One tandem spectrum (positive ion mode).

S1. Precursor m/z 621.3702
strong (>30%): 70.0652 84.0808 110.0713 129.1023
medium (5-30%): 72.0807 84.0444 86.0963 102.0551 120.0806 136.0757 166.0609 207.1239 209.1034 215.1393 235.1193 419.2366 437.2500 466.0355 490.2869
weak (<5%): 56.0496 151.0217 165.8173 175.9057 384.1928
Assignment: Likely formula C29H48N8O7 ([M+H]+, ion C29H49N8O7+). Class: Polypeptides. A better scan would help confirm this. RT = 3.8 min.
Fragment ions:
  56.0496 C3H6N+
  70.0652 C4H8N+
  72.0807 C4H10N+
  84.0444 C4H6NO+
  84.0808 C5H10N+
  86.0963 C5H12N+
  102.0551 C4H8NO2+
  110.0713 C5H8N3+
  120.0806 C8H10N+
  129.1023 C6H13N2O+
  136.0757 C8H10NO+
  166.0609 C7H8N3O2+
  207.1239 C10H15N4O+
  209.1034 C9H13N4O2+
  215.1393 C10H19N2O3+
  235.1193 C11H15N4O2+
  384.1928 C21H26N3O4+
  419.2366 C15H31N8O6+
  437.2500 C20H33N6O5+ (loss of C9H16N2O2)

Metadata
Organism or sample type: Homo sapiens
Mass spectrometer: Q Exactive
Sample: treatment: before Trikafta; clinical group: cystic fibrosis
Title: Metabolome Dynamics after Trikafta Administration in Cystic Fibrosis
Tags: Cystic fibrosis, TRIKAFTA
